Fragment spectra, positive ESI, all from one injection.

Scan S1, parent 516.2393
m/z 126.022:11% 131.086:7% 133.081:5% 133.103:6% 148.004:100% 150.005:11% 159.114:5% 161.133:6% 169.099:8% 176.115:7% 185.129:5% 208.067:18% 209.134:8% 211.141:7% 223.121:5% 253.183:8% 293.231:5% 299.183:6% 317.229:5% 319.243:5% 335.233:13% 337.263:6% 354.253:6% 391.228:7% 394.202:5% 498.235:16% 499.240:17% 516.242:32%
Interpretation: Ion formula probably C26H39NNaO6S+. Another ion of the same compound would help confirm this. Confidence 0.63. RT = 3.8 min.
Fragment ions: 516.242: C26H39NNaO6S+ precursor | 161.133: C12H17+ | 131.086: C10H11+ | 126.022: C2H8NO3S+

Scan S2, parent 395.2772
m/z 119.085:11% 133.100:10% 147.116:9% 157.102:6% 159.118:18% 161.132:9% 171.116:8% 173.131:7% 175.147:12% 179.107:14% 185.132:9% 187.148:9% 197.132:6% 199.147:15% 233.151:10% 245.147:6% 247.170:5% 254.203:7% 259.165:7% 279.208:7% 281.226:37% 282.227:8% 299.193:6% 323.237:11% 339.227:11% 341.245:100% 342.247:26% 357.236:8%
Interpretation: [M+H]+ of C23H38O5; probably Norcholic acid, CC(CC(=O)O)C1CCC2C3C(O)CC4CC(O)CCC4(C)C3CC(O)C12C or a near isomer. Class: Steroids and steroid derivatives. Confidence 0.78. RT = 4.7 min.
Fragment ions: 341.245: C23H33O2+ (3 H2O lost) | 323.237: C23H31O+ (H8O4 lost) | 281.226: C21H29+ | 279.208: C21H27+ | 247.170: C16H23O2+ | 233.151: C15H21O2+ | 199.147: C15H19+ | 197.132: C15H17+ | 187.148: C14H19+ | 185.132: C14H17+ | 179.107: C11H15O2+ | 175.147: C13H19+ | 173.131: C13H17+ | 171.116: C13H15+ | 161.132: C12H17+ | 159.118: C12H15+ | 157.102: C12H13+ | 147.116: C11H15+ | 133.100: C10H13+ | 119.085: C9H11+
Candidates for C23H38O5 [M+H]+, with the chance of each: Norcholic acid, CC(CC(=O)O)C1CCC2C3C(O)CC4CC(O)CCC4(C)C3CC(O)C12C: 27% | Noravicholic acid, CC(CC(=O)O)C1C(O)CC2C3C(O)CC4CC(O)CCC4(C)C3CCC21C: 20% | Norhyocholic acid, CC(CC(=O)O)C1CCC2C3C(O)C(O)C4CC(O)CCC4(C)C3CCC12C: 7% | none of these: 46%

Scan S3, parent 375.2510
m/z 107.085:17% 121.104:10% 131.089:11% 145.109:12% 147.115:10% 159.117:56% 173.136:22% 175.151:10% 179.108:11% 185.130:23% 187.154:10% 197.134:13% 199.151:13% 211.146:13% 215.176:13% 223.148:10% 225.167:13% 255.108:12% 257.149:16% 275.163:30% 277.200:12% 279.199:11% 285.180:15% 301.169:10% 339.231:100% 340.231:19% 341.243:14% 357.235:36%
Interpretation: Ion C23H35O4+, likely [M+H]+ of C23H34O4; structure open. Much of the strong signal is not assigned to this ion. RT = 4.7 min

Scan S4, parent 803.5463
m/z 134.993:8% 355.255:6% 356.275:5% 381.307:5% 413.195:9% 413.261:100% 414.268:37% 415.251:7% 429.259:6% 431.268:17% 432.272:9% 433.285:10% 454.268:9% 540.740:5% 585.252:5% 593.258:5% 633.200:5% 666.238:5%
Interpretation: Ion formula probably C48H76NaO8+. Class: Steroids and steroid derivatives. Confidence 0.66. RT = 5.1 min.
Fragment ions: 415.251: C25H35O5+ | 413.261: C24H38NaO4+ | 134.993: C3H3O6+

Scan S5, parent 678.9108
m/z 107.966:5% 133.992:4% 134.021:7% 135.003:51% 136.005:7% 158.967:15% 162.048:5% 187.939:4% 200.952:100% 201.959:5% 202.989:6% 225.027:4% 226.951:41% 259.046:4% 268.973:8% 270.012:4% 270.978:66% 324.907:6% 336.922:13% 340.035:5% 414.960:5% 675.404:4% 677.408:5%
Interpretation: Likely inorganic or metal-containing ion. Confidence 0.80. RT = 11.2 min

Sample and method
Source given for the study: animalia
Acquired on: maXis
Preparation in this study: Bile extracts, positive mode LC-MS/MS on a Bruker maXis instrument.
Method: positive mode LC-MS/MS, maXis
Material: bile
Data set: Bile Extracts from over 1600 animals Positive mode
Tags: Bile Acids, Animals, Bile Salts
